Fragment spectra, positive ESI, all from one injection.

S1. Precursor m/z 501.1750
137.060:3 165.055:6[C9H9O3+] 175.076:8[C11H11O2+] 249.091:8[C17H13O2+] 271.097:35[C16H15O4+] 277.086:54[C18H13O3+] 291.102:6[C19H15O3+] 309.112:100[C19H17O4+ (C7H12O6 lost)] 339.121:2 455.195:5 473.205:4
What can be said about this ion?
Ion formula probably C26H29O10+. Estimated probability 0.65. Elutes at 4.1 min.

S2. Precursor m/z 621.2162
219.018:7 232.072:26[C11H13NaO4+•] 233.079:8[C11H14NaO4+] 237.028:6 249.074:5[C11H14NaO5+] 381.115:12[C16H22NaO9+] 383.081:7 395.132:9[C17H24NaO9+] 411.140:11 413.091:10[C12H22NaO14+] 459.162:18 557.133:13 575.144:8 621.218:100[C28H38NaO14+ precursor]
What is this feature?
[M+Na]+ of C28H38O14; a weak lead is COc1cc(C=CCO)cc(OC)c1OC(CO)C(O)c1cc(OC)c(OC2OC(CO)C(O)C(O)C2O)c(OC)c1 or something close to it. Estimated probability 0.51. Elutes at 4.1 min.
Ranked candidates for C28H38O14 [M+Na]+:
- COc1cc(C=CCO)cc(OC)c1OC(CO)C(O)c1cc(OC)c(OC2OC(CO)C(O)C(O)C2O)c(OC)c1 0.15
- COc1cc(C(O)C(COC2OC(CO)C(O)C(O)C2O)Oc2c(OC)cc(C=CCO)cc2OC)cc(OC)c1O 0.07
- COc1cc(OC(CO)C(O)c2cc(OC)c(OC3OC(CO)C(O)C(O)C3O)c(OC)c2)c(OC)cc1C=CCO 0.04
- something else 0.74

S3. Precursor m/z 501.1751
137.060:4[C8H9O2+] 165.055:5[C9H9O3+] 175.076:8[C11H11O2+] 249.091:7[C17H13O2+] 271.097:31[C16H15O4+] 277.086:54[C18H13O3+] 291.102:6[C19H15O3+] 309.112:100[C19H17O4+ (C7H12O6 lost)]
Annotation?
Ion formula probably C26H29O10+. Estimated probability 0.65. Elutes at 4.2 min.

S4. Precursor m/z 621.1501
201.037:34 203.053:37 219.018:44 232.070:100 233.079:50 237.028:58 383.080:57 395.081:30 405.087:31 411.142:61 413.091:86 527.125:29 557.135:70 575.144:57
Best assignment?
Losses from the precursor: CH2O2 to 575.144, CH2O2 + H2O to 557.135. Elutes at 4.2 min.

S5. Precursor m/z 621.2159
201.036:3[C6H10NaO6+] 203.052:3[C6H12NaO6+] 205.047:7[C9H10NaO4+] 232.071:20[C11H13NaO4+•] 233.079:4[C11H14NaO4+] 249.074:6[C11H14NaO5+] 350.807:2 357.100:2[C10H22NaO12+] 381.119:13[C18H21O9+] 395.131:14[C17H24NaO9+] 411.137:8 459.100:4 459.162:20 621.215:100[C28H38NaO14+ precursor]
What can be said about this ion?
Likely formula C28H38O14 ([M+Na]+, ion C28H38NaO14+). Class: Lignan glycosides. Estimated probability 0.96. Elutes at 4.2 min.
Ranked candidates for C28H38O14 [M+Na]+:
- COc1cc(C=CCO)cc(OC)c1OC(CO)C(O)c1cc(OC)c(OC2OC(CO)C(O)C(O)C2O)c(OC)c1 0.44
- COc1cc(C(O)C(COC2OC(CO)C(O)C(O)C2O)Oc2c(OC)cc(CC=CO)cc2OC)cc(OC)c1O 0.04
- COc1cc(OC(CO)C(O)c2cc(OC)c(OC3OC(CO)C(O)C(O)C3O)c(OC)c2)c(OC)cc1C=CCO 0.04
- something else 0.48

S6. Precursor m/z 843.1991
81.034:2 109.029:3 127.039:3 128.981:2 309.354:2 352.926:3 355.314:2 377.066:4 403.083:13[C23H15O7+] 405.061:100[C22H13O8+] 405.203:2 429.062:8[C24H13O8+] 447.072:75[C24H15O9+] 465.086:6
Annotation?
Ion formula probably C39H39O21+. Estimated probability 0.58. Elutes at 4.2 min.

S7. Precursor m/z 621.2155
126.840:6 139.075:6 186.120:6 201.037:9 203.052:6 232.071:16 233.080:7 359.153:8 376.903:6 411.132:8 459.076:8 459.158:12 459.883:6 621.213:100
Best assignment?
Ion formula probably C28H38NaO14+. Elutes at 4.3 min.

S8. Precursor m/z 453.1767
179.070:100[C10H11O3+] 181.050:7[C9H9O4+] 208.073:4 209.081:2 225.076:3 226.084:3 227.091:20[C11H15O5+]
What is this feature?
Ion formula probably C22H29O10+. Estimated probability 0.81. Elutes at 4.3 min.

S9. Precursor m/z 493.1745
127.039:2 137.060:4[C8H9O2+] 167.071:2 173.096:4[C12H13O+] 175.112:6[C12H15O+] 215.143:100[C15H19O+] 233.154:22[C15H21O2+] 251.164:7[C15H23O3+] 493.171:2[C21H33O11S+ precursor]
Best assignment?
Ion formula probably C21H33O11S+. Estimated probability 0.70. Elutes at 4.3 min.

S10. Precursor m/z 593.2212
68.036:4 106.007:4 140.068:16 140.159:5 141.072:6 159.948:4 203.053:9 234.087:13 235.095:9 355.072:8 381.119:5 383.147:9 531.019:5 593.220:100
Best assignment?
Ion formula C27H38NaO13+; adduct and structure open. A better scan would help confirm this. Elutes at 4.4 min.

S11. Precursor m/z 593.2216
65.002:2[C4HO+] 201.037:6[C6H10NaO6+] 203.053:7[C6H12NaO6+] 234.086:14[C11H15NaO4+•] 235.095:10[C11H16NaO4+] 334.240:3 334.275:6 383.147:13[C20H24NaO6+] 426.161:3 550.139:2 593.222:100[C27H38NaO13+ precursor]
Best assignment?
[M+Na]+ of C27H38O13; a weak lead is Rourinoside, COc1cc(C(OC2OC(CO)C(O)C(O)C2O)C(CO)Oc2c(OC)cc(CCCO)cc2OC)ccc1O or something close to it. Class: Lignan glycosides. Estimated probability 0.52. Elutes at 4.5 min.
Ranked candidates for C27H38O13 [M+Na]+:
- Rourinoside, COc1cc(C(OC2OC(CO)C(O)C(O)C2O)C(CO)Oc2c(OC)cc(CCCO)cc2OC)ccc1O 0.42
- something else 0.58

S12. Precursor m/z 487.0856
185.042:15[C6H10NaO5+] 295.061:1[C17H11O5+ (C4H9NaO7 lost)] 307.095:1 324.024:6[C15H9NaO7+•] 325.032:23[C15H10NaO7+ (C6H10O5 lost)] 333.112:1 487.085:100[C21H20NaO12+ precursor]
What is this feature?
[M+Na]+ of C21H20O12; a weak lead is Hyperoside, O=c1c(OC2OC(CO)C(O)C(O)C2O)c(-c2ccc(O)c(O)c2)oc2cc(O)cc(O)c12 or something close to it. Class: Flavonoids. Estimated probability 0.65. Elutes at 4.5 min.
Ranked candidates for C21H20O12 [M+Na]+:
- Hyperoside, O=c1c(OC2OC(CO)C(O)C(O)C2O)c(-c2ccc(O)c(O)c2)oc2cc(O)cc(O)c12 0.65
- Isoquercitroside, O=c1c(OC2OC(C(O)CO)C(O)C2O)c(-c2ccc(O)c(O)c2)oc2cc(O)cc(O)c12 0.08
- something else 0.27

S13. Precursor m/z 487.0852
120.990:1 137.059:1[C8H9O2+] 185.042:13[C6H10NaO5+] 292.109:1 295.061:3[C17H11O5+ (C4H9NaO7 lost)] 301.087:1 307.095:1 318.090:1 324.024:5[C15H9NaO7+•] 325.032:25[C15H10NaO7+ (C6H10O5 lost)] 333.113:3 337.106:1[C18H18NaO5+ (C3H2O7 lost)] 366.062:1 487.085:100[C21H20NaO12+ precursor]
Which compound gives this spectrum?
[M+Na]+ of C21H20O12; a weak lead is Hyperoside, O=c1c(OC2OC(CO)C(O)C(O)C2O)c(-c2ccc(O)c(O)c2)oc2cc(O)cc(O)c12 or something close to it. Class: Flavonoids. Estimated probability 0.62. Elutes at 4.5 min.
Ranked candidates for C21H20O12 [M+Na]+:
- Hyperoside, O=c1c(OC2OC(CO)C(O)C(O)C2O)c(-c2ccc(O)c(O)c2)oc2cc(O)cc(O)c12 0.62
- Isoquercitroside, O=c1c(OC2OC(C(O)CO)C(O)C2O)c(-c2ccc(O)c(O)c2)oc2cc(O)cc(O)c12 0.08
- something else 0.30

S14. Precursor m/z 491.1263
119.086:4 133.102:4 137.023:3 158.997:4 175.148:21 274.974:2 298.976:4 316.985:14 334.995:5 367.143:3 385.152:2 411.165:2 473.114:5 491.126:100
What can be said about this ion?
Low-mass fragments fit 133.102 C10H13+, 119.086 C9H11+. Elutes at 4.6 min.

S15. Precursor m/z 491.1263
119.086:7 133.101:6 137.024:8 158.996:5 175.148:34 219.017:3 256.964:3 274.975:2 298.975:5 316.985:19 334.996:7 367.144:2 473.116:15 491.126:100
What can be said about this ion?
Losses from the precursor: H2O to 473.116. Low-mass fragments fit 133.101 C10H13+, 119.086 C9H11+. Elutes at 4.6 min.

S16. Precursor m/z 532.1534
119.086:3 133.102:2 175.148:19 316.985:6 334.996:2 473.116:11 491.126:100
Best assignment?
Ion formula probably C26H27O12+. What was isolated is the M+1 isotope of that ion. Elutes at 4.6 min.

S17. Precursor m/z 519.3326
137.060:32[C8H9O2+] 163.039:41[C9H7O3+] 173.133:24[C13H17+] 191.144:27[C13H19O+] 203.143:29[C14H19O+] 205.159:18[C14H21O+] 209.154:47[C13H21O2+] 219.138:81[C14H19O2+] 221.155:32[C14H21O2+] 287.055:23 299.062:28 437.304:17[C29H41O3+ (CH6O4 lost)] 448.152:18 473.326:100[C29H45O5+ (CH2O2 lost)]
Annotation?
[M+H]+ of C30H46O7; a weak lead is CC1(C)CCC2(C(=O)O)CCC3(C)C(=CCC4C5(C)CC(O)C(O)C(C)(C(=O)O)C5CCC43C)C2C1O or something close to it. Estimated probability 0.53. Elutes at 4.7 min.

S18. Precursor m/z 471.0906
117.070:1 185.042:22[C6H10NaO5+] 210.060:1 308.029:6[C15H9NaO6+•] 309.037:13[C15H10NaO6+ (C6H10O5 lost)] 309.166:1 453.210:1 471.090:100[C21H20NaO11+ precursor]
Annotation?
Likely Kaempferol-3-O-glucoside, O=c1c(OC2OC(CO)C(O)C(O)C2O)c(-c2ccc(O)cc2)oc2cc(O)cc(O)c12 or a close isomer (C21H20O11, [M+Na]+). Class: Flavonoids. Estimated probability 0.81. Elutes at 4.7 min.
Ranked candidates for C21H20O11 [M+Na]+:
- Kaempferol-3-O-glucoside, O=c1c(OC2OC(CO)C(O)C(O)C2O)c(-c2ccc(O)cc2)oc2cc(O)cc(O)c12 0.81
- kaempferol 3-O-glucofuranoside, O=c1c(OC2OC(C(O)CO)C(O)C2O)c(-c2ccc(O)cc2)oc2cc(O)cc(O)c12 0.04
- something else 0.15

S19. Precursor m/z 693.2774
166.086:2 204.066:16[C11H10NO3+] 259.108:4 301.118:48[C16H17N2O4+] 319.129:100[C16H19N2O5+] 325.119:6[C18H17N2O4+] 337.139:17[C16H21N2O6+] 357.145:3 675.270:3
Identity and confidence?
Likely formula C35H40N4O11 ([M+H]+, ion C35H41N4O11+). Class: Tetrapyrroles and derivatives. Estimated probability 0.74. Elutes at 4.7 min.
Ranked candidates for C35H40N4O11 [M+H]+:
- COC(=O)C1C(=O)c2c([nH]c(Cc3[nH]c(C=O)c(C)c3CCO)c2C)C1c1[nH]c(C=C2NC(=O)C(C(O)CO)=C2CO)c(C)c1CCC(=O)O (in silico) 0.11
- something else 0.89

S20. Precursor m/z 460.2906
71.050:7[C4H7O+] 85.029:8[C4H5O2+] 107.086:8[C8H11+] 145.102:5[C11H13+] 147.117:43[C11H15+] 165.128:63[C11H17O+] 189.163:8[C14H21+] 190.774:5 207.175:14[C14H23O+] 217.159:17[C15H21O+] 231.266:5 235.169:99[C15H23O2+] 253.180:100[C15H25O3+] 460.295:27[C23H42NO8+ precursor]
What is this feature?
Likely formula C23H38O8 ([M+NH4]+, ion C23H42NO8+). Estimated probability 0.75. Elutes at 4.7 min.

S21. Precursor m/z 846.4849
147.117:11[C11H15+] 165.128:20[C11H17O+] 207.174:3 217.159:6[C15H21O+] 235.170:47[C15H23O2+] 253.180:100[C15H25O3+]
Annotation?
Likely formula C42H68O16 ([M+NH4]+, ion C42H72NO16+). A better scan would help confirm this. Estimated probability 0.86. Elutes at 4.7 min.

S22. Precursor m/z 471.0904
185.042:11[C6H10NaO5+] 308.029:6[C15H9NaO6+•] 309.000:1 309.037:23[C15H10NaO6+ (C6H10O5 lost)] 471.090:100[C21H20NaO11+ precursor]
What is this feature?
Likely Kaempferol-3-O-glucoside, O=c1c(OC2OC(CO)C(O)C(O)C2O)c(-c2ccc(O)cc2)oc2cc(O)cc(O)c12 or a close isomer (C21H20O11, [M+Na]+). Class: Flavonoids. Estimated probability 0.82. Elutes at 4.8 min.
Ranked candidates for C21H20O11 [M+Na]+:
- Kaempferol-3-O-glucoside, O=c1c(OC2OC(CO)C(O)C(O)C2O)c(-c2ccc(O)cc2)oc2cc(O)cc(O)c12 0.82
- kaempferol 3-O-glucofuranoside, O=c1c(OC2OC(C(O)CO)C(O)C2O)c(-c2ccc(O)cc2)oc2cc(O)cc(O)c12 0.04
- something else 0.14

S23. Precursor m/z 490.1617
94.066:13[C6H8N+] 136.076:60[C8H10NO+] 162.055:100[C9H8NO2+] 176.034:40[C9H6NO3+] 269.092:6[C15H13N2O3+] 271.108:7[C15H15N2O3+] 297.123:6[C17H17N2O3+ (C9H7NO4 lost)] 299.103:7[C16H15N2O4+ (C10H9NO3 lost)] 311.102:9[C17H15N2O4+ (C9H9NO3 lost)] 315.134:15[C17H19N2O4+ (C9H5NO3 lost)] 329.113:31[C17H17N2O5+ (C9H7NO2 lost)] 420.157:7 448.152:6[C24H22N3O6+ (C2H2O lost)] 490.162:10[C26H24N3O7+ precursor]
Identity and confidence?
Likely formula C26H23N3O7 ([M+H]+, ion C26H24N3O7+). Estimated probability 0.81. Elutes at 4.8 min.

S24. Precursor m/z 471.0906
185.042:11[C6H10NaO5+] 308.030:5[C15H9NaO6+•] 309.001:1 309.037:22[C15H10NaO6+ (C6H10O5 lost)] 471.090:100[C21H20NaO11+ precursor]
What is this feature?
Likely Kaempferol-3-O-glucoside, O=c1c(OC2OC(CO)C(O)C(O)C2O)c(-c2ccc(O)cc2)oc2cc(O)cc(O)c12 or a close isomer (C21H20O11, [M+Na]+). Class: Flavonoids. Estimated probability 0.82. Elutes at 4.8 min.
Ranked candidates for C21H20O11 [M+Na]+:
- Kaempferol-3-O-glucoside, O=c1c(OC2OC(CO)C(O)C(O)C2O)c(-c2ccc(O)cc2)oc2cc(O)cc(O)c12 0.82
- kaempferol 3-O-glucofuranoside, O=c1c(OC2OC(C(O)CO)C(O)C2O)c(-c2ccc(O)cc2)oc2cc(O)cc(O)c12 0.04
- something else 0.14

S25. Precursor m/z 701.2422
205.047:100[C9H10NaO4+] 249.073:3 250.081:5 263.089:19[C12H16NaO5+] 323.112:3 443.133:2 445.148:5[C21H26NaO9+] 476.166:21[C22H29NaO10+•] 477.172:5 671.228:2 701.241:44[C33H42NaO15+ precursor]
What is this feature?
Ion formula probably C33H42NaO15+. Estimated probability 0.73. Elutes at 4.8 min.

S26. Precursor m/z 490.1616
94.066:11[C6H8N+] 136.076:64[C8H10NO+] 162.055:100[C9H8NO2+] 176.034:40[C9H6NO3+] 269.092:6[C15H13N2O3+] 271.108:8[C15H15N2O3+] 297.124:7[C17H17N2O3+ (C9H7NO4 lost)] 299.103:7[C16H15N2O4+ (C10H9NO3 lost)] 311.102:7[C17H15N2O4+ (C9H9NO3 lost)] 315.134:13[C17H19N2O4+ (C9H5NO3 lost)] 329.113:36[C17H17N2O5+ (C9H7NO2 lost)] 420.155:6[C23H22N3O5+ (C3H2O2 lost)] 448.152:7[C24H22N3O6+ (C2H2O lost)] 490.165:16[C26H24N3O7+ precursor]
Best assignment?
Likely formula C26H23N3O7 ([M+H]+, ion C26H24N3O7+). Estimated probability 0.81. Elutes at 4.8 min.

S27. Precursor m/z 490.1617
94.066:11[C6H8N+] 136.076:65[C8H10NO+] 162.055:100[C9H8NO2+] 176.034:42[C9H6NO3+] 197.081:15[C10H13O4+] 271.108:10[C15H15N2O3+] 293.140:6 297.123:8[C17H17N2O3+ (C9H7NO4 lost)] 299.104:7[C16H15N2O4+ (C10H9NO3 lost)] 315.134:10[C17H19N2O4+ (C9H5NO3 lost)] 329.113:32[C17H17N2O5+ (C9H7NO2 lost)] 341.113:6[C18H17N2O5+ (C8H7NO2 lost)] 448.152:8[C24H22N3O6+ (C2H2O lost)] 490.164:14[C26H24N3O7+ precursor]
What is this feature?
Likely formula C26H23N3O7 ([M+H]+, ion C26H24N3O7+). Estimated probability 0.81. Elutes at 4.8 min.

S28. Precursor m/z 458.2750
109.066:4 163.113:2 175.112:3 205.159:4 215.143:18[C15H19O+] 233.154:22[C15H21O2+] 251.164:100[C15H23O3+] 458.277:73[C23H40NO8+ precursor]
Best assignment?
Ion formula probably C23H40NO8+. Estimated probability 0.54. Elutes at 4.9 min.

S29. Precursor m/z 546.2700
84.081:11[C5H10N+] 136.112:2[C9H14N+] 147.044:1[C9H7O2+] 236.165:4[C14H22NO2+] 300.159:1[C18H22NO3+] 400.212:13[C23H30NO5+ (C6H10O4 lost)] 446.217:3[C24H32NO7+ (C5H8O2 lost)] 546.270:100[C29H40NO9+ precursor]
What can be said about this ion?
Ion formula probably C29H40NO9+. Estimated probability 0.65. Elutes at 4.9 min.

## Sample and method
Organism: Petasites hybridus
Mass spectrometer: Orbitrap Fusion
Study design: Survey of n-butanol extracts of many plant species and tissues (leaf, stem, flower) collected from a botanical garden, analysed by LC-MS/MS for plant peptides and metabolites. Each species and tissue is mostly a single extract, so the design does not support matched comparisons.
Material: leaf
Setting: botanical garden, adult live plants
Data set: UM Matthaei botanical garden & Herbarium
Keywords: Plant peptides
